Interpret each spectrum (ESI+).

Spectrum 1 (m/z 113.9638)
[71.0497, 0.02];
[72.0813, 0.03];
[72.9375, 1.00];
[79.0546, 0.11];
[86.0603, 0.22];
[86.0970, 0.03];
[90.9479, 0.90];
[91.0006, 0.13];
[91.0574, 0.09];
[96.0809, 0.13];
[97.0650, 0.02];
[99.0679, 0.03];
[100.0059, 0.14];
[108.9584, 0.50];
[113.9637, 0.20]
Reads as iron adduct ion (FeC2H4NO+). Estimated probability 0.97. Retention time: 13.8 min.

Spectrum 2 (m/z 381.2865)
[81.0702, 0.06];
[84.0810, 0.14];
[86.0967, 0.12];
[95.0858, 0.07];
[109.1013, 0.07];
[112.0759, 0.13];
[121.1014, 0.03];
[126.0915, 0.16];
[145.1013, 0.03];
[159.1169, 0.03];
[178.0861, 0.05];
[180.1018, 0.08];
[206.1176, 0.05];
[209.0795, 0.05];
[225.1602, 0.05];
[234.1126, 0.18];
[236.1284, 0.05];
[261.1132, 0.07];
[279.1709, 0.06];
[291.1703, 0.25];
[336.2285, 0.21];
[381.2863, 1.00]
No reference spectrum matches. Ranked ion formulas (unconfirmed): C20H37N4O3+ 0.18. Mass differences fit C2H7N to 336.2285. Fragments with one fitting formula: 159.1169 C12H15+, 145.1013 C11H13+, 126.0915 C7H12NO+, 121.1014 C9H13+, 112.0759 C6H10NO+, 109.1013 C8H13+, 95.0858 C7H11+, 86.0967 C5H12N+, 84.0810 C5H10N+, 81.0702 C6H9+. Retention time: 14.1 min.

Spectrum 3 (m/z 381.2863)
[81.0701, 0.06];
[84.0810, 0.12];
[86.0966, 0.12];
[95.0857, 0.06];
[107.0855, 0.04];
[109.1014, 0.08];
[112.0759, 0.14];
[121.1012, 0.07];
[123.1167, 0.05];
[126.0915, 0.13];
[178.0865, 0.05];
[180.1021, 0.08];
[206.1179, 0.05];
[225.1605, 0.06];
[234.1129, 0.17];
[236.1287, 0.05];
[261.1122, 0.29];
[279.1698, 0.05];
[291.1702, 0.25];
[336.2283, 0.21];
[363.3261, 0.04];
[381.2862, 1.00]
Tentative composition C20H37N4O3+. This scan alone may not settle the call. Estimated probability 0.71. Retention time: 13.9 min.
Ranked candidates for C20H36N4O3 [M+H]+: 0.25 CCCCN1C(=O)C(CC(=O)NCCCN(C)C)CC(C(=O)N(C)C)=C1C | 0.75 other
Annotated peaks: m/z 381.2862 precursor | m/z 336.2283 C18H30N3O3+ loss of C2H7N | m/z 279.1698 C15H23N2O3+ | m/z 236.1287 C13H18NO3+ | m/z 225.1605 C12H21N2O2+ | m/z 206.1179 C12H16NO2+ | m/z 180.1021 C10H14NO2+ | m/z 178.0865 C10H12NO2+ | m/z 126.0915 C7H12NO+ | m/z 123.1167 C9H15+ | m/z 121.1012 C9H13+ | m/z 112.0759 C6H10NO+ | m/z 109.1014 C8H13+ | m/z 107.0855 C8H11+ | m/z 95.0857 C7H11+ | m/z 86.0966 C5H12N+ | m/z 84.0810 C5H10N+ | m/z 81.0701 C6H9+

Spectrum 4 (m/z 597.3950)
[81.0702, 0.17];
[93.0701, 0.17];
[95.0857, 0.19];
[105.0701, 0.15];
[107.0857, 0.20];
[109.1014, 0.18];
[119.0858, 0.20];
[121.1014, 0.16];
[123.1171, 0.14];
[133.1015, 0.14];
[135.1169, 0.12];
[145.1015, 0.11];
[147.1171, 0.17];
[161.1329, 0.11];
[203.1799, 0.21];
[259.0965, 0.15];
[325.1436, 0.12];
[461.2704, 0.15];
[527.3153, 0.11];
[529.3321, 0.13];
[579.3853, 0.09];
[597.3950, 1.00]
Tentative composition C40H53O4+. Estimated probability 0.78. Retention time: 13.3 min.
Annotated peaks: m/z 597.3950 precursor | m/z 579.3853 C40H51O3+ loss of H2O | m/z 529.3321 C35H45O4+ loss of C5H8 | m/z 527.3153 C35H43O4+ loss of C5H10 | m/z 461.2704 C30H37O4+ | m/z 325.1436 C20H21O4+ | m/z 259.0965 C15H15O4+ | m/z 203.1799 C15H23+ | m/z 161.1329 C12H17+ | m/z 147.1171 C11H15+ | m/z 145.1015 C11H13+ | m/z 135.1169 C10H15+ | m/z 133.1015 C10H13+ | m/z 123.1171 C9H15+ | m/z 121.1014 C9H13+ | m/z 119.0858 C9H11+ | m/z 109.1014 C8H13+ | m/z 107.0857 C8H11+ | m/z 105.0701 C8H9+ | m/z 95.0857 C7H11+ | m/z 93.0701 C7H9+ | m/z 81.0702 C6H9+

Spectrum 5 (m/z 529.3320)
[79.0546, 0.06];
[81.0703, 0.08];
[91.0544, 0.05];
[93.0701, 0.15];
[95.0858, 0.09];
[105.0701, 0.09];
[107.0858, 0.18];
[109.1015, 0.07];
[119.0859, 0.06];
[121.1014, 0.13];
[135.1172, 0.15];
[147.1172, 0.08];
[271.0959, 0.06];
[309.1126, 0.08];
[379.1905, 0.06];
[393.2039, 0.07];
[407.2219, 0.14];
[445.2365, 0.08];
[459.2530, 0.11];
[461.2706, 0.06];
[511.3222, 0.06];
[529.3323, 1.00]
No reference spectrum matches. Ranked ion formulas (unconfirmed): C35H45O4+ 0.89. Assuming C35H45O4+: peaks explained: 511.3222 C35H43O3+, 461.2706 C30H37O4+, 459.2530 C30H35O4+, 445.2365 C29H33O4+, 407.2219 C26H31O4+, 379.1905 C24H27O4+, 309.1126 C19H17O4+, 271.0959 C16H15O4+, 147.1172 C11H15+, 135.1172 C10H15+, 121.1014 C9H13+, 119.0859 C9H11+, 109.1015 C8H13+, 107.0858 C8H11+, 105.0701 C8H9+, 95.0858 C7H11+, 93.0701 C7H9+, 91.0544 C7H7+, 81.0703 C6H9+, 79.0546 C6H7+. Mass differences fit H2O to 511.3222, C5H8 to 461.2706. Retention time: 13.3 min.

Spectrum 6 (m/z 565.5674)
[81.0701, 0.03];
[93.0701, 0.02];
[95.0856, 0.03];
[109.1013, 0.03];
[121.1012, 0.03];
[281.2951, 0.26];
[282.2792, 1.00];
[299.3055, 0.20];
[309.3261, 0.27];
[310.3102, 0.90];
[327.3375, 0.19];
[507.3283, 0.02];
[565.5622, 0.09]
[M+H]+ of C36H72N2O2; probably N-[2-(hexadecanoylamino)ethyl]octadecanamide, CCCCCCCCCCCCCCCCCC(=O)NCCNC(=O)CCCCCCCCCCCCCCC or a near isomer. Class: Fatty Acyls. Estimated probability 0.73. Retention time: 13.8 min.
Ranked candidates for C36H72N2O2 [M+H]+: 0.73 N-[2-(hexadecanoylamino)ethyl]octadecanamide, CCCCCCCCCCCCCCCCCC(=O)NCCNC(=O)CCCCCCCCCCCCCCC | 0.27 other
Annotated peaks: m/z 565.5622 precursor | m/z 327.3375 C20H43N2O+ | m/z 310.3102 C20H40NO+ | m/z 309.3261 C20H41N2+ | m/z 299.3055 C18H39N2O+ | m/z 282.2792 C18H36NO+ | m/z 281.2951 C18H37N2+

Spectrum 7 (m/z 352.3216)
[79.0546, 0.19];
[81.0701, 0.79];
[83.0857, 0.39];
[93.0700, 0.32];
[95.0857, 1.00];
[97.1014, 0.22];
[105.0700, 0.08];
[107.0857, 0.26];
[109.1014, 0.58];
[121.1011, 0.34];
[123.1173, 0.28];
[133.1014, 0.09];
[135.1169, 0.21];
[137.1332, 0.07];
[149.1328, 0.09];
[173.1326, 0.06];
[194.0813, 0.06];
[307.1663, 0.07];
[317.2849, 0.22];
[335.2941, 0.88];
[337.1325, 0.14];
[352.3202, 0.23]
A weak lead: FA 22:3, C22H38O2, [M+NH4]+. Estimated probability 0.54. Retention time: 14.0 min.
Annotated peaks: m/z 352.3202 precursor | m/z 335.2941 C22H39O2+ loss of NH3 | m/z 317.2849 C22H37O+ loss of H2O + NH3 | m/z 173.1326 C13H17+ | m/z 149.1328 C11H17+ | m/z 137.1332 C10H17+ | m/z 135.1169 C10H15+ | m/z 133.1014 C10H13+ | m/z 123.1173 C9H15+ | m/z 121.1011 C9H13+ | m/z 109.1014 C8H13+ | m/z 107.0857 C8H11+ | m/z 105.0700 C8H9+ | m/z 97.1014 C7H13+ | m/z 95.0857 C7H11+ | m/z 93.0700 C7H9+ | m/z 83.0857 C6H11+ | m/z 81.0701 C6H9+ | m/z 79.0546 C6H7+

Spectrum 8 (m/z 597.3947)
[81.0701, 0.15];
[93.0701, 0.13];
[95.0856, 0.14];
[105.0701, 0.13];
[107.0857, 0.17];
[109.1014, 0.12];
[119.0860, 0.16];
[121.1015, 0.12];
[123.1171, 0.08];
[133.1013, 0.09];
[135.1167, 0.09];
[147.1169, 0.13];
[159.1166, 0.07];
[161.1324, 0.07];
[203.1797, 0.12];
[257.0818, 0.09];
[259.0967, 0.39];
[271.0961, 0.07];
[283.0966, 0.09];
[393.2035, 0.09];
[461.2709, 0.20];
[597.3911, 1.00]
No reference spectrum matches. Ranked ion formulas (unconfirmed): C40H53O4+ 0.77. Top candidate: [M+H]+ of C40H52O4. Assuming C40H53O4+: peaks explained: 461.2709 C30H37O4+, 283.0966 C17H15O4+, 271.0961 C16H15O4+, 259.0967 C15H15O4+, 257.0818 C15H13O4+, 203.1797 C15H23+, 161.1324 C12H17+, 159.1166 C12H15+, 147.1169 C11H15+, 135.1167 C10H15+, 133.1013 C10H13+, 123.1171 C9H15+, 121.1015 C9H13+, 119.0860 C9H11+, 109.1014 C8H13+, 107.0857 C8H11+, 105.0701 C8H9+, 95.0856 C7H11+, 93.0701 C7H9+, 81.0701 C6H9+. Retention time: 14.1 min.

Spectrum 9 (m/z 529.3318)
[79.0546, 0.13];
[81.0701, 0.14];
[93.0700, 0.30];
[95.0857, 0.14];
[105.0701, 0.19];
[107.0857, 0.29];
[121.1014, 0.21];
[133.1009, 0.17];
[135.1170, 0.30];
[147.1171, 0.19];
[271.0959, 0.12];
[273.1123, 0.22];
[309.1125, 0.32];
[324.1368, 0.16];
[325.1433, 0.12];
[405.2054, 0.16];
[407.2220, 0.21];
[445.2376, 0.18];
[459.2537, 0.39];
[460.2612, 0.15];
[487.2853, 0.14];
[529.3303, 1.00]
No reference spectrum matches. Ranked ion formulas (unconfirmed): C35H45O4+ 0.73. Top candidate: [M+H]+ of C35H44O4. Assuming C35H45O4+: main product ions: 487.2853 C32H39O4+, 459.2537 C30H35O4+, 445.2376 C29H33O4+, 407.2220 C26H31O4+, 405.2054 C26H29O4+, 325.1433 C20H21O4+, 309.1125 C19H17O4+, 273.1123 C16H17O4+, 271.0959 C16H15O4+, 147.1171 C11H15+, 135.1170 C10H15+, 133.1009 C10H13+, 121.1014 C9H13+, 107.0857 C8H11+, 105.0701 C8H9+, 95.0857 C7H11+, 93.0700 C7H9+, 81.0701 C6H9+, 79.0546 C6H7+. Mass differences fit C3H6 to 487.2853. Retention time: 13.8 min.

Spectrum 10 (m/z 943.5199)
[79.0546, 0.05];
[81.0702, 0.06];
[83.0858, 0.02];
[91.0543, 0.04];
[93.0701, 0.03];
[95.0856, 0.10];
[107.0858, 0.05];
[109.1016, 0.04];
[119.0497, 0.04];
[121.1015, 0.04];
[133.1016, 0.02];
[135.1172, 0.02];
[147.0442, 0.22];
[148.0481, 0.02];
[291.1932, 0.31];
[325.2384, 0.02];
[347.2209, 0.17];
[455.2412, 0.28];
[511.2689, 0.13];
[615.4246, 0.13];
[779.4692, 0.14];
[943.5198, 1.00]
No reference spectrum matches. Formula: undetermined. Fragments with one fitting formula: 135.1172 C10H15+, 133.1016 C10H13+, 121.1015 C9H13+, 109.1016 C8H13+, 107.0858 C8H11+, 95.0856 C7H11+, 93.0701 C7H9+, 91.0543 C7H7+, 83.0858 C6H11+, 81.0702 C6H9+, 79.0546 C6H7+. Retention time: 13.4 min.

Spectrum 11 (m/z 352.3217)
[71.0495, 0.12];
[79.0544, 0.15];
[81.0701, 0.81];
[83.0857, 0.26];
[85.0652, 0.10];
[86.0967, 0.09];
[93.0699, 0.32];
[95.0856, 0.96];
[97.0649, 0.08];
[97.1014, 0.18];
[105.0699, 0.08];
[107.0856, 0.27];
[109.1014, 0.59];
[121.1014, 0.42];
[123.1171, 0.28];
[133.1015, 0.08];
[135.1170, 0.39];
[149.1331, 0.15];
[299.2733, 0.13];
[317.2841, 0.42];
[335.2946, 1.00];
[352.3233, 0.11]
A weak lead: FA 22:3, C22H38O2, [M+NH4]+. Estimated probability 0.54. Retention time: 13.6 min.
Annotated peaks: m/z 352.3233 precursor | m/z 335.2946 C22H39O2+ loss of NH3 | m/z 317.2841 C22H37O+ loss of H2O + NH3 | m/z 299.2733 C22H35+ loss of 2 H2O + NH3 | m/z 149.1331 C11H17+ | m/z 135.1170 C10H15+ | m/z 133.1015 C10H13+ | m/z 123.1171 C9H15+ | m/z 121.1014 C9H13+ | m/z 109.1014 C8H13+ | m/z 107.0856 C8H11+ | m/z 105.0699 C8H9+ | m/z 97.1014 C7H13+ | m/z 97.0649 C6H9O+ | m/z 95.0856 C7H11+ | m/z 93.0699 C7H9+ | m/z 85.0652 C5H9O+ | m/z 83.0857 C6H11+ | m/z 81.0701 C6H9+ | m/z 79.0544 C6H7+ | m/z 71.0495 C4H7O+

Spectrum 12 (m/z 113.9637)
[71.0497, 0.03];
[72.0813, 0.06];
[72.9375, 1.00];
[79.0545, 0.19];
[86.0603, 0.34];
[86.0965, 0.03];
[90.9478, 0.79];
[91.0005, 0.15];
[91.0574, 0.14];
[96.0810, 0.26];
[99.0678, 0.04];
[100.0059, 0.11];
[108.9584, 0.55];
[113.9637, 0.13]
Reads as iron adduct ion (FeC2H4NO+). Estimated probability 0.97. Retention time: 14.0 min.

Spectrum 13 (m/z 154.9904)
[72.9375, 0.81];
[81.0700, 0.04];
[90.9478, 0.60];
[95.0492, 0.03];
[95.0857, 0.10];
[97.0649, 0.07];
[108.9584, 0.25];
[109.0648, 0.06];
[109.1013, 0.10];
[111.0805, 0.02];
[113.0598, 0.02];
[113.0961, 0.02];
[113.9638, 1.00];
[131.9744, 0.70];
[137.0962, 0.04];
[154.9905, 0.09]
Likely inorganic or metal-containing ion. Estimated probability 0.80. Retention time: 13.7 min.

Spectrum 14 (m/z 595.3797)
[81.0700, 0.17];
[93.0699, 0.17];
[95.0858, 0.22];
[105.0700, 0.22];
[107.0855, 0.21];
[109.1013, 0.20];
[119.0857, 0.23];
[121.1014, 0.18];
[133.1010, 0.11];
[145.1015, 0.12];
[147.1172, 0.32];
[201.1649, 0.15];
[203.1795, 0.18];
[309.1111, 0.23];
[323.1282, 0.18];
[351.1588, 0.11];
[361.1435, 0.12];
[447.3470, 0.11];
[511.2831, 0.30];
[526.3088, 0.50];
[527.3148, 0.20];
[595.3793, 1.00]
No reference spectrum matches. Ranked ion formulas (unconfirmed): C40H51O4+ 0.41. Fragments with one fitting formula: 147.1172 C11H15+, 145.1015 C11H13+, 133.1010 C10H13+, 121.1014 C9H13+, 119.0857 C9H11+, 109.1013 C8H13+, 107.0855 C8H11+, 105.0700 C8H9+, 95.0858 C7H11+, 93.0699 C7H9+, 81.0700 C6H9+. Retention time: 13.8 min.

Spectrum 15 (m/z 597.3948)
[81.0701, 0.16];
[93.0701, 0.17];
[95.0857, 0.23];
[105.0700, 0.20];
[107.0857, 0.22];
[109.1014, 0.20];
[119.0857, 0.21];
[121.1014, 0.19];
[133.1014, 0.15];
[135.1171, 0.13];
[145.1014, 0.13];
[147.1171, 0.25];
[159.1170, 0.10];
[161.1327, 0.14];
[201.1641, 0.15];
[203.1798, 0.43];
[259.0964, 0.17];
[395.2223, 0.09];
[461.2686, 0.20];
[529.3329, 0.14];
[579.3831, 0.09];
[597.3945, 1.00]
Tentative composition C40H53O4+. Estimated probability 0.78. Retention time: 13.6 min.
Annotated peaks: m/z 597.3945 precursor | m/z 579.3831 C40H51O3+ loss of H2O | m/z 529.3329 C35H45O4+ loss of C5H8 | m/z 461.2686 C30H37O4+ | m/z 395.2223 C25H31O4+ | m/z 259.0964 C15H15O4+ | m/z 203.1798 C15H23+ | m/z 201.1641 C15H21+ | m/z 161.1327 C12H17+ | m/z 159.1170 C12H15+ | m/z 147.1171 C11H15+ | m/z 145.1014 C11H13+ | m/z 135.1171 C10H15+ | m/z 133.1014 C10H13+ | m/z 121.1014 C9H13+ | m/z 119.0857 C9H11+ | m/z 109.1014 C8H13+ | m/z 107.0857 C8H11+ | m/z 105.0700 C8H9+ | m/z 95.0857 C7H11+ | m/z 93.0701 C7H9+ | m/z 81.0701 C6H9+

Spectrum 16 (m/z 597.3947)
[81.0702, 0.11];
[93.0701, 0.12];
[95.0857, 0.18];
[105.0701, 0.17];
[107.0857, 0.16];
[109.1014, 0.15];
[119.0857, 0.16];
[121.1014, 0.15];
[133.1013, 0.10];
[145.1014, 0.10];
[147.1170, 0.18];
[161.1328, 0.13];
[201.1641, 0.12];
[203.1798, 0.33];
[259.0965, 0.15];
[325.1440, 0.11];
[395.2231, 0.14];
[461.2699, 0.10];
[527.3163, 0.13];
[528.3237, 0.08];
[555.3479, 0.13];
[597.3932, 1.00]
Tentative composition C40H53O4+. Estimated probability 0.78. Retention time: 13.9 min.
Annotated peaks: m/z 597.3932 precursor | m/z 555.3479 C37H47O4+ loss of C3H6 | m/z 528.3237 C35H44O4+• | m/z 527.3163 C35H43O4+ loss of C5H10 | m/z 461.2699 C30H37O4+ | m/z 395.2231 C25H31O4+ | m/z 325.1440 C20H21O4+ | m/z 259.0965 C15H15O4+ | m/z 203.1798 C15H23+ | m/z 201.1641 C15H21+ | m/z 161.1328 C12H17+ | m/z 147.1170 C11H15+ | m/z 145.1014 C11H13+ | m/z 133.1013 C10H13+ | m/z 121.1014 C9H13+ | m/z 119.0857 C9H11+ | m/z 109.1014 C8H13+ | m/z 107.0857 C8H11+ | m/z 105.0701 C8H9+ | m/z 95.0857 C7H11+ | m/z 93.0701 C7H9+ | m/z 81.0702 C6H9+

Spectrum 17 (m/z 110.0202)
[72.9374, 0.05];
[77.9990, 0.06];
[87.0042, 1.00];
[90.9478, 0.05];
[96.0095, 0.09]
Reads as magnesium adduct ion (MgC2H4N3O+). Estimated probability 0.92. Retention time: 13.8 min.

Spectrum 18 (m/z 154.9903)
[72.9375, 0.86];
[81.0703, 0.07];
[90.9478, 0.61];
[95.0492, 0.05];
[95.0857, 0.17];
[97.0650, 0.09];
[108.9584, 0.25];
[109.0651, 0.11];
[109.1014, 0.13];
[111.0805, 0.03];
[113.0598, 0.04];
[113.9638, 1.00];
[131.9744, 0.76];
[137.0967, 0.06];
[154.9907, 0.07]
Likely inorganic or metal-containing ion. Estimated probability 0.80. Retention time: 14.0 min.

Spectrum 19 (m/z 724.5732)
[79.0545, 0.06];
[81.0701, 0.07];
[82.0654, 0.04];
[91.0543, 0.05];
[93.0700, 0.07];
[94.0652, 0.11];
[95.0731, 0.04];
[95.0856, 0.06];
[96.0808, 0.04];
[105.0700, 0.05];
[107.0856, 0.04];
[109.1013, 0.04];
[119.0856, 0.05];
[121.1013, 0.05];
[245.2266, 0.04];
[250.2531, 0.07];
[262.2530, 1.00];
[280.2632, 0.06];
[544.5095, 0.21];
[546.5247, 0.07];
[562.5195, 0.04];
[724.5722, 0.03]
Likely the lipid HexCer 36:3;O2 (C42H77NO8, [M+H]+). Estimated probability 0.73. Retention time: 13.4 min.
Annotated peaks: m/z 724.5722 precursor | m/z 562.5195 C36H68NO3+ | m/z 546.5247 C36H68NO2+ | m/z 544.5095 C36H66NO2+ | m/z 280.2632 C18H34NO+ | m/z 262.2530 C18H32N+ | m/z 250.2531 C17H32N+ | m/z 245.2266 C18H29+ | m/z 121.1013 C9H13+ | m/z 119.0856 C9H11+ | m/z 105.0700 C8H9+ | m/z 96.0808 C6H10N+ | m/z 95.0856 C7H11+ | m/z 94.0652 C6H8N+ | m/z 93.0700 C7H9+ | m/z 91.0543 C7H7+ | m/z 81.0701 C6H9+ | m/z 79.0545 C6H7+

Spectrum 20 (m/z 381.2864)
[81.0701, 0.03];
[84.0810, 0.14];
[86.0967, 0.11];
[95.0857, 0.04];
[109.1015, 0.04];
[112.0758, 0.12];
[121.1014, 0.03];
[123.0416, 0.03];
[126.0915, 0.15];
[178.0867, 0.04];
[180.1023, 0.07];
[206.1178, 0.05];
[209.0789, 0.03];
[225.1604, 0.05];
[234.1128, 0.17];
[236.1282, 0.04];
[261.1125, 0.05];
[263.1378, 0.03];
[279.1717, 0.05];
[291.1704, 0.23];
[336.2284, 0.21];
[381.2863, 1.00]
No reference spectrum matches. Ranked ion formulas (unconfirmed): C20H37N4O3+ 0.09. Mass differences fit C2H7N to 336.2284. Fragments with one fitting formula: 126.0915 C7H12NO+, 121.1014 C9H13+, 112.0758 C6H10NO+, 109.1015 C8H13+, 95.0857 C7H11+, 86.0967 C5H12N+, 84.0810 C5H10N+, 81.0701 C6H9+. Retention time: 13.6 min.

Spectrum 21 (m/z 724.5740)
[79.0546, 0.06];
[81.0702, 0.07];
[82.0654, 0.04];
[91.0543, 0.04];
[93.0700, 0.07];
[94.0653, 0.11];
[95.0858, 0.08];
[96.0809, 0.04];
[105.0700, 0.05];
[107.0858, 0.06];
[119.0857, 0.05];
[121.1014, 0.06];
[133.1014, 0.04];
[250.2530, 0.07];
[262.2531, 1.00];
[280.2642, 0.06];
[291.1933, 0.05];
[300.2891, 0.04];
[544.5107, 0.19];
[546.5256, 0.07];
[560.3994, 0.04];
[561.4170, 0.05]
Likely the lipid HexCer 36:3;O2 (C42H77NO8, [M+H]+). Estimated probability 0.73. Retention time: 13.6 min.
Annotated peaks: m/z 546.5256 C36H68NO2+ | m/z 544.5107 C36H66NO2+ | m/z 300.2891 C18H38NO2+ | m/z 280.2642 C18H34NO+ | m/z 262.2531 C18H32N+ | m/z 250.2530 C17H32N+ | m/z 121.1014 C9H13+ | m/z 119.0857 C9H11+ | m/z 107.0858 C8H11+ | m/z 105.0700 C8H9+ | m/z 96.0809 C6H10N+ | m/z 95.0858 C7H11+ | m/z 94.0653 C6H8N+ | m/z 93.0700 C7H9+ | m/z 91.0543 C7H7+ | m/z 82.0654 C5H8N+ | m/z 81.0702 C6H9+ | m/z 79.0546 C6H7+

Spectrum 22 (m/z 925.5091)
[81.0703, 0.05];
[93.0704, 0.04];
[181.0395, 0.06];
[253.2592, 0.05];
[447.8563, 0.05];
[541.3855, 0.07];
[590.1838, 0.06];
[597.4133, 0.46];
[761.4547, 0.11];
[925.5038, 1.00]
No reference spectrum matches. Formula: undetermined. Fragments with one fitting formula: 93.0704 C7H9+, 81.0703 C6H9+. Retention time: 14.0 min.

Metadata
Study organism: Solanum lycopersicum
Mass spectrometer: Q Exactive
Method: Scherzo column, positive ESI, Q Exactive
Extract: methanol-water (1:1)
Title: Tomato Endophyte Positive Mode
Tags: Tomato, Endophyte
Repository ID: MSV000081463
